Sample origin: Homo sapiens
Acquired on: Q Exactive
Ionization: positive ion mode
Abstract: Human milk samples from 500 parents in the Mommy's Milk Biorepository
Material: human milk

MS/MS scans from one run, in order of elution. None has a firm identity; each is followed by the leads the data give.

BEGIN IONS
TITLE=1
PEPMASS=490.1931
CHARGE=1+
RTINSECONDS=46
61.0289 22 C2H5O2+
69.0339 11 C4H5O+
73.0287 15 C3H5O2+
75.0444 14 C3H7O2+
84.0445 11 C4H6NO+
85.0286 72 C4H5O2+
91.0391 25 C3H7O3+
97.0285 31 C5H5O2+
120.0809 97 C8H10N+
121.0836 12
127.0390 31 C6H7O3+
130.0500 17 C5H8NO3+
132.0808 19 C9H10N+
144.0809 12 C10H10N+
145.0495 17 C6H9O4+
148.0605 52 C5H10NO4+
162.0915 60 C10H12NO+
163.0602 16 C6H11O5+
166.0865 100 C9H12NO2+
167.0896 12
208.0969 60 C11H14NO3+
244.0970 23 C14H14NO3+
264.1235 19 C14H18NO4+
292.1180 54 C15H18NO5+
310.1289 58 C15H20NO6+
311.1311 13
328.1392 16 C15H22NO7+
421.9113 9
END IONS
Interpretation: Tentatively O=C(O)C(Cc1ccccc1)NC1OC(CO)C(OC2OC(CO)C(O)C(O)C2O)C(O)C1O or a related isomer (C21H31NO12, [M+H]+). Likely class: Carboxylic acids and derivatives. Confidence 0.51.
Ranked candidates for C21H31NO12 [M+H]+: 0.32 O=C(O)C(Cc1ccccc1)NC1OC(CO)C(OC2OC(CO)C(O)C(O)C2O)C(O)C1O | 0.68 none of these

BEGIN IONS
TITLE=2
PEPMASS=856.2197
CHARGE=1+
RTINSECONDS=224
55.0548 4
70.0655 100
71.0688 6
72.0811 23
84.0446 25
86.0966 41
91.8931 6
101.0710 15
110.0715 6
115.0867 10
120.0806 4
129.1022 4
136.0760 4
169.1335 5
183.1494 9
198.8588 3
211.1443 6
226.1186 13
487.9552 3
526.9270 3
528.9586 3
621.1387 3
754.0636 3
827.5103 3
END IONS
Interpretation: By mass alone: 115.0867 C5H11N2O+, 110.0715 C5H8N3+, 101.0710 C4H9N2O+, 86.0966 C5H12N+, 84.0446 C4H6NO+, 72.0811 C4H10N+, 70.0655 C4H8N+. Often a marker: 86.0966 (leucine or isoleucine immonium), 84.0446 (glutamate or glutamine fragment), 70.0655 (proline immonium); isomers are possible.

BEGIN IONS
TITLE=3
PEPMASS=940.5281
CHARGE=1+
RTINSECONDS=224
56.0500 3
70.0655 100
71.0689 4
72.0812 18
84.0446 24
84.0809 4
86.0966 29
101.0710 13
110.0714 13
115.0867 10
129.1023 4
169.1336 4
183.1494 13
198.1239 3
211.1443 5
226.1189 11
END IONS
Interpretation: By mass alone: 115.0867 C5H11N2O+, 110.0714 C5H8N3+, 101.0710 C4H9N2O+, 86.0966 C5H12N+, 84.0446 C4H6NO+, 72.0812 C4H10N+, 70.0655 C4H8N+. Often a marker: 86.0966 (leucine or isoleucine immonium), 84.0446 (glutamate or glutamine fragment), 70.0655 (proline immonium); isomers are possible.

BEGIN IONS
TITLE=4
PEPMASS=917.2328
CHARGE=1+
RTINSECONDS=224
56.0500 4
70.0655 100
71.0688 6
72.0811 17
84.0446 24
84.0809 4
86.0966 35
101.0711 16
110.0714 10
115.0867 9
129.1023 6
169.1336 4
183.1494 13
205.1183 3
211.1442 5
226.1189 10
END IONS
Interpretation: By mass alone: 129.1023 C6H13N2O+, 115.0867 C5H11N2O+, 110.0714 C5H8N3+, 101.0711 C4H9N2O+, 86.0966 C5H12N+, 84.0446 C4H6NO+, 72.0811 C4H10N+, 70.0655 C4H8N+. Often a marker: 86.0966 (leucine or isoleucine immonium), 84.0446 (glutamate or glutamine fragment), 70.0655 (proline immonium); isomers are possible.

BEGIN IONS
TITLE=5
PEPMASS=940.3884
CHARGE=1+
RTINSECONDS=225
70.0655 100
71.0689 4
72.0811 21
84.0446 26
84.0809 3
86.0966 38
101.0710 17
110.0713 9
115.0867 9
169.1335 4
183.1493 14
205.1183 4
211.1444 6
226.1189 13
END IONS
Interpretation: By mass alone: 115.0867 C5H11N2O+, 110.0713 C5H8N3+, 101.0710 C4H9N2O+, 86.0966 C5H12N+, 84.0446 C4H6NO+, 72.0811 C4H10N+, 70.0655 C4H8N+. Often a marker: 86.0966 (leucine or isoleucine immonium), 84.0446 (glutamate or glutamine fragment), 70.0655 (proline immonium); isomers are possible.

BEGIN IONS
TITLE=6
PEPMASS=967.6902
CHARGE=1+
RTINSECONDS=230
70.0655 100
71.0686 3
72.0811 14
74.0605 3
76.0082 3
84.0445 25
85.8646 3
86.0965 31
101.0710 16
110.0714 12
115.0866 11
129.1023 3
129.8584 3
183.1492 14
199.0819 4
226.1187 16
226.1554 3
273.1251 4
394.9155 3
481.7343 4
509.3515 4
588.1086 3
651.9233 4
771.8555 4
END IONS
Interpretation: By mass alone: 115.0866 C5H11N2O+, 110.0714 C5H8N3+, 101.0710 C4H9N2O+, 86.0965 C5H12N+, 84.0445 C4H6NO+, 72.0811 C4H10N+, 70.0655 C4H8N+. Often a marker: 86.0965 (leucine or isoleucine immonium), 84.0445 (glutamate or glutamine fragment), 70.0655 (proline immonium); isomers are possible.

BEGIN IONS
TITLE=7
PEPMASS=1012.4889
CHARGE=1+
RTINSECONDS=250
70.0655 100 C4H8N+
72.0812 12 C4H10N+
84.0446 19 C4H6NO+
84.0809 4
86.0966 24 C5H12N+
101.0711 12 C4H9N2O+
110.0714 14 C5H8N3+
115.0866 9 C5H11N2O+
129.1022 5 C6H13N2O+
136.0757 3
169.1337 5 C9H17N2O+
183.1494 12 C10H19N2O+
211.1444 5 C11H19N2O2+
226.1191 11 C10H16N3O3+
END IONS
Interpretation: Tentative composition C50H66N11O12+. Confidence 0.50.

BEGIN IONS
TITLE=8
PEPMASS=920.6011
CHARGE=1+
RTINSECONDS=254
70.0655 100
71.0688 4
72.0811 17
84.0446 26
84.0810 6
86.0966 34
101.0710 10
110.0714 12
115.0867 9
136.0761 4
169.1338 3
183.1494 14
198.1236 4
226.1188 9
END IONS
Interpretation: By mass alone: 115.0867 C5H11N2O+, 110.0714 C5H8N3+, 101.0710 C4H9N2O+, 86.0966 C5H12N+, 84.0810 C5H10N+, 84.0446 C4H6NO+, 72.0811 C4H10N+, 70.0655 C4H8N+. Often a marker: 86.0966 (leucine or isoleucine immonium), 84.0446 (glutamate or glutamine fragment), 70.0655 (proline immonium); isomers are possible.

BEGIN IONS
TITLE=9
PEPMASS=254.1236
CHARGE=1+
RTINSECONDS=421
56.0371 6
57.0616 5
61.0289 37 C2H5O2+
63.9043 6
67.0601 6
69.0702 6 C5H9+
73.0287 16 C3H5O2+
81.0337 8 C5H5O+
85.0285 83 C4H5O2+
86.0279 7
91.0391 100 C3H7O3+
97.0286 48 C5H5O2+
99.0819 7
111.0442 10 C6H7O2+
115.0389 8 C5H7O3+
117.9562 6
127.0391 48 C6H7O3+
145.0497 66 C6H9O4+
163.0603 65 C6H11O5+ (loss of C3H9NO2)
192.8487 7
219.0861 9 C9H15O6+ (loss of H2O + NH3)
234.1243 7
248.9523 8
END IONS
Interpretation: Ion C9H20NO7+, likely [M+NH4]+ of C9H16O7; structure open. Confidence 0.86.
Ranked candidates for C9H16O7 [M+NH4]+: 0.20 2-(hydroxymethyl)-6-(oxiran-2-ylmethoxy)oxane-3,4,5-triol, OCC1OC(OCC2CO2)C(O)C(O)C1O | 0.06 OCC1OC(OC2CC2O)C(O)C(O)C1O | 0.04 CC(=O)COC1OC(CO)C(O)C(O)C1O | 0.70 none of these

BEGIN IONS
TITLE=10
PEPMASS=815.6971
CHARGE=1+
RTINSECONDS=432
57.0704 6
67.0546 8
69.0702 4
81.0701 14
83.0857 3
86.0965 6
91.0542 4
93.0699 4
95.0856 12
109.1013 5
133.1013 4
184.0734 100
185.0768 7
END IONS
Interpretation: By mass alone: 95.0856 C7H11+, 86.0965 C5H12N+, 81.0701 C6H9+, 67.0546 C5H7+, 57.0704 C4H9+.

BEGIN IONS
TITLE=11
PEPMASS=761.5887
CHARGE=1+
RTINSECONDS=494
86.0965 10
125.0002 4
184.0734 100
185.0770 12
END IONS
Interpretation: Tentative composition C42H83NO8P+. The selected precursor is its M+1 isotope peak. Confidence 0.88.

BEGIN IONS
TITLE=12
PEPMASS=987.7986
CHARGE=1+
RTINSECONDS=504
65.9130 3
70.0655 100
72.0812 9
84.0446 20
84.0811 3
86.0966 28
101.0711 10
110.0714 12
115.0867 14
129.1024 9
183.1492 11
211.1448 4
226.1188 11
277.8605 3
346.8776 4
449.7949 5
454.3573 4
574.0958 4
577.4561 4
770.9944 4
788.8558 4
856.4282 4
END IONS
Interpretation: By mass alone: 129.1024 C6H13N2O+, 115.0867 C5H11N2O+, 110.0714 C5H8N3+, 101.0711 C4H9N2O+, 86.0966 C5H12N+, 84.0446 C4H6NO+, 72.0812 C4H10N+, 70.0655 C4H8N+. Often a marker: 86.0966 (leucine or isoleucine immonium), 84.0446 (glutamate or glutamine fragment), 70.0655 (proline immonium); isomers are possible.

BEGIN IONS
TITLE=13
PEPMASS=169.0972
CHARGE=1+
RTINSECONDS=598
72.0449 19 C3H6NO+ (loss of C5H7NO)
80.0498 16 C5H6N+ (loss of C3H7NO2)
81.0701 29 C6H9+ (loss of C2H4N2O2)
83.0492 15 C5H7O+ (loss of C3H6N2O)
88.9527 21
93.0700 17 C7H9+ (loss of CH4N2O2)
100.1122 44
108.0444 28 C6H6NO+ (loss of C2H7NO)
109.0649 29 C7H9O+ (loss of CH4N2O)
110.0600 27 C6H8NO+ (loss of C2H5NO)
111.0442 36 C6H7O2+ (loss of C2H6N2)
122.0600 15 C7H8NO+ (loss of CH5NO)
123.0806 28
124.0394 33 C6H6NO2+ (loss of C2H7N)
124.0758 32 C7H10NO+ (loss of CH3NO)
124.1122 16
125.0234 32
125.0963 21
125.1072 18 C7H13N2+ (loss of CO2)
126.0550 60 C6H8NO2+ (loss of C2H5N)
128.0194 15
128.0706 26 C6H10NO2+ (loss of C2H3N)
133.0761 28 C8H9N2+ (loss of 2 H2O)
142.0501 20
142.0864 25 C7H12NO2+ (loss of HCN)
151.0867 100 C8H11N2O+ (loss of H2O)
152.0706 31 C8H10NO2+ (loss of NH3)
169.0973 43 C8H13N2O2+ (precursor)
END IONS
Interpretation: Ion C8H13N2O2+, likely [M+H]+ of C8H12N2O2; structure open. Confidence 0.73.
